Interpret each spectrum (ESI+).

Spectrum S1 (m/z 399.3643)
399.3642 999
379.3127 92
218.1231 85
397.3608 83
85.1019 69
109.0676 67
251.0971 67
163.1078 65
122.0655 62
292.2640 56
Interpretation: Ion formula C28H47O+; adduct and structure open. A better scan would help confirm this. RT 9.7 min.

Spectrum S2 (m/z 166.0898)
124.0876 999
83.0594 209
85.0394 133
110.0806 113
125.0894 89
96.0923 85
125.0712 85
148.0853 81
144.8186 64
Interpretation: No formula scored well. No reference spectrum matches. RT 10.3 min.

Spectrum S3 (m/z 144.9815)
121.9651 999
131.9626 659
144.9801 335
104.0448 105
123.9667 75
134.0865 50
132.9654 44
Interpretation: Reads as inorganic or metal-containing ion. RT 9.8 min.

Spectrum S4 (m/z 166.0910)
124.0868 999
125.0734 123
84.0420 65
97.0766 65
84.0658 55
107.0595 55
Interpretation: No formula scored well. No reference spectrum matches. RT 10.3 min.

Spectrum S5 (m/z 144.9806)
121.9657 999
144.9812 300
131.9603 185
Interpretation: Reads as inorganic or metal-containing ion. RT 10.5 min.

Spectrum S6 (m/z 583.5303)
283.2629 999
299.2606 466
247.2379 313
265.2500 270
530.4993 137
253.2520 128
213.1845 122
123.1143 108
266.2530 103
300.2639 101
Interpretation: Ion formula C36H71O5+; adduct and structure open. A better scan would help confirm this. RT 9.5 min.

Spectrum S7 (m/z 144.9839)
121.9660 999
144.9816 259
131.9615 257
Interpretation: Ion formula probably C5H2N2NaS+. A better scan would help confirm this. Some main peaks are unassigned, so the spectrum may be mixed. RT 10.3 min.

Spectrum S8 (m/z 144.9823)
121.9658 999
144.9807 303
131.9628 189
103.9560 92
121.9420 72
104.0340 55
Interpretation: Reads as chromium adduct ion (CrC2H7NO3+). RT 9.9 min.

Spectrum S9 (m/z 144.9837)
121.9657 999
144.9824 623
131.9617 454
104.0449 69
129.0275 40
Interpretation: Ion formula probably C5H2N2NaS+. A better scan would help confirm this. Some main peaks are unassigned, so the spectrum may be mixed. RT 9.8 min.

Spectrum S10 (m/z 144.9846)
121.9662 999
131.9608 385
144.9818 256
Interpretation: Reads as inorganic or metal-containing ion. A better scan would help confirm this. RT 10.2 min.

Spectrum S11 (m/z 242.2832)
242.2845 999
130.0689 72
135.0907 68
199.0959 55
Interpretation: Ion formula probably C16H36N+. RT 9.8 min.

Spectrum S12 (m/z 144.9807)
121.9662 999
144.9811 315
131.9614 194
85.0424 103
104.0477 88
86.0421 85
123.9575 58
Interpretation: Ion formula probably C2H7ClO3P+. A better scan would help confirm this. Some main peaks are unassigned, so the spectrum may be mixed. RT 9.7 min.

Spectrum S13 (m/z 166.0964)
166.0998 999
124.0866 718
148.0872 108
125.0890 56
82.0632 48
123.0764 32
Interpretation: Precursor loses C2H2O to 124.0866. Ranked ion formulas (unconfirmed): C8H12N3O+ (59% of fragment height). Top candidate: [M+H]+ of C8H11N3O. Under C8H12N3O+: assigned ions: 148.0872 C8H10N3+, 124.0866 C6H10N3+. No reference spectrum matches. RT 10.0 min.

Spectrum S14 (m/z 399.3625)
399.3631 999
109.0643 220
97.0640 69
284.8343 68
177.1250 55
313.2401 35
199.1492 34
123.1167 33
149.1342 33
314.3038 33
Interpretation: Ion formula probably C28H47O+. Likely class: Steroids and steroid derivatives. RT 9.6 min.
Ranked candidates for C28H46O [M+H]+: 0.25 CCC(C)CCCC(C)C1CCC2C3CCC4=CC(=O)CCC4(C)C3CCC12C; 0.19 campest-4-en-3-one, CC(C)C(C)CCC(C)C1CCC2C3CCC4=CC(=O)CCC4(C)C3CCC12C; 0.06 CC(C)CCCC(C)C1CCC2C3CCC4=CC(=O)CC(C)C4(C)C3CCC12C; 0.05 CC(C)CCCC(C)C1CCC2C3C(C)CC4=CC(=O)CCC4(C)C3CCC12C; 0.45 none of these
Annotated peaks: 97.0640 C6H9O+; 109.0643 C7H9O+; 123.1167 C9H15+; 399.3631 C28H47O+ (precursor)

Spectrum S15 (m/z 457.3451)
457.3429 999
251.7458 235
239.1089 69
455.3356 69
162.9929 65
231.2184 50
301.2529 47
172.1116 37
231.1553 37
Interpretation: Ion formula probably C28H45N2O3+. A better scan would help confirm this. RT 9.6 min.

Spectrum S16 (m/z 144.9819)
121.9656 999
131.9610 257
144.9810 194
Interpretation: Reads as inorganic or metal-containing ion. RT 10.4 min.

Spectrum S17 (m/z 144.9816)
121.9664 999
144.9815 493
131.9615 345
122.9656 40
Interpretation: Reads as inorganic or metal-containing ion. RT 10.5 min.

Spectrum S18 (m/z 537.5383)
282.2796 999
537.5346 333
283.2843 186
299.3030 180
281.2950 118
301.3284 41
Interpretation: Likely formula C34H68N2O2 ([M+H]+, ion C34H69N2O2+). A better scan would help confirm this. RT 10.5 min.
Ranked candidates for C34H68N2O2 [M+H]+: 0.28 N-[2-(hexadecanoylamino)ethyl]hexadecanamide, CCCCCCCCCCCCCCCC(=O)NCCNC(=O)CCCCCCCCCCCCCCC; 0.05 2-hexyl-N-[2-(2-hexyldecanoylamino)ethyl]decanamide, CCCCCCCCC(CCCCCC)C(=O)NCCNC(=O)C(CCCCCC)CCCCCCCC; 0.67 none of these
Annotated peaks: 281.2950 C18H37N2+; 282.2796 C18H36NO+; 537.5346 C34H69N2O2+ (precursor)

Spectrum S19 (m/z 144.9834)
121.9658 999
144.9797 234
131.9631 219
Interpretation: Ion formula probably C5H2N2NaS+. This spectrum alone may not be enough to confirm it. Some main peaks are unassigned, so the spectrum may be mixed. RT 10.2 min.

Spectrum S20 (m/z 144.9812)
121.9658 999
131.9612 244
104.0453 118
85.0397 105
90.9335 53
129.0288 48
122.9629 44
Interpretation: Ion formula probably C2H7ClO3P+. A better scan would help confirm this. Some main peaks are unassigned, so the spectrum may be mixed. RT 9.8 min.

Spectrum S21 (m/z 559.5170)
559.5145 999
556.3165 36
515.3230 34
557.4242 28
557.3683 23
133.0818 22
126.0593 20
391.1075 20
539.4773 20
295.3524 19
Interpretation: Ion formula probably C34H68N2NaO2+. This ion alone may not settle the call. RT 10.5 min.

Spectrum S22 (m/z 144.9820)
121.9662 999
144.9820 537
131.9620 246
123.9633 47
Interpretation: Reads as inorganic or metal-containing ion. RT 10.3 min.

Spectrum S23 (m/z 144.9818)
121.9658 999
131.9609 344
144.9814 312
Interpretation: Reads as inorganic or metal-containing ion. RT 10.4 min.

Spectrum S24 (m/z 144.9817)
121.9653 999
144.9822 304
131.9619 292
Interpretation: Ion formula probably C2H7ClO3P+. Some main peaks are unassigned, so the spectrum may be mixed. RT 10.4 min.

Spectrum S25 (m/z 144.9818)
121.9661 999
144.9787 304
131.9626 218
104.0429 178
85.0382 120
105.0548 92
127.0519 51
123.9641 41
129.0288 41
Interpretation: Reads as inorganic or metal-containing ion. RT 9.6 min.

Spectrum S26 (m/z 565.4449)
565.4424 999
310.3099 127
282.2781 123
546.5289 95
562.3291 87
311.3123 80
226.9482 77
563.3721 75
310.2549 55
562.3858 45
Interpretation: Ion formula probably C32H62NaO6+. This ion alone may not settle the call. RT 9.7 min.

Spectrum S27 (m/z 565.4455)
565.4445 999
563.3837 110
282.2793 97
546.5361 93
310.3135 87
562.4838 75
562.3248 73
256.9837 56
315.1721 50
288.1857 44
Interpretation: Ion formula probably C32H62NaO6+. This ion alone may not settle the call. RT 9.7 min.

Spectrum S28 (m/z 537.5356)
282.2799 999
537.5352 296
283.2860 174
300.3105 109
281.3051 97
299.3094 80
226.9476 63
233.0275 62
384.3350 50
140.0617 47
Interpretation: [M+H]+ of C34H68N2O2; a weak lead is N-[2-(hexadecanoylamino)ethyl]hexadecanamide, CCCCCCCCCCCCCCCC(=O)NCCNC(=O)CCCCCCCCCCCCCCC or something close to it. RT 10.5 min.
Ranked candidates for C34H68N2O2 [M+H]+: 0.62 N-[2-(hexadecanoylamino)ethyl]hexadecanamide, CCCCCCCCCCCCCCCC(=O)NCCNC(=O)CCCCCCCCCCCCCCC; 0.38 none of these
Annotated peaks: 282.2799 C18H36NO+; 537.5352 C34H69N2O2+ (precursor)

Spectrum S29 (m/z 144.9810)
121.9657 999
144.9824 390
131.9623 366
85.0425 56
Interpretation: Reads as inorganic or metal-containing ion. RT 10.3 min.

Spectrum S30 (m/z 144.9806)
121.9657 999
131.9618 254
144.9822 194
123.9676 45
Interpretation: Ion formula probably C2H7ClO3P+. A better scan would help confirm this. Some main peaks are unassigned, so the spectrum may be mixed. RT 10.1 min.

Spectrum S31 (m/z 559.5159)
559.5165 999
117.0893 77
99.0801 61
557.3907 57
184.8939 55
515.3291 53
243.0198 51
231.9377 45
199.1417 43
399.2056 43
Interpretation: Ion formula probably C34H68N2NaO2+. This ion alone may not settle the call. RT 10.4 min.

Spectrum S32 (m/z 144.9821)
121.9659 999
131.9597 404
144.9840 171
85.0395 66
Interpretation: Ion formula probably C2H7ClO3P+. A better scan would help confirm this. Some main peaks are unassigned, so the spectrum may be mixed. RT 10.1 min.

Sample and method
Organism: Homo sapiens
MS platform: maXis
Study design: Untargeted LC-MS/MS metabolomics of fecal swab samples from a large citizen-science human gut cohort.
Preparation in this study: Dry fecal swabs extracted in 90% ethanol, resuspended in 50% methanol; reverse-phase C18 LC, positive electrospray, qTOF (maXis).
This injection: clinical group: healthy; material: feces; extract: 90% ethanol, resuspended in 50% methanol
Dataset: AmericanGut3K dataset
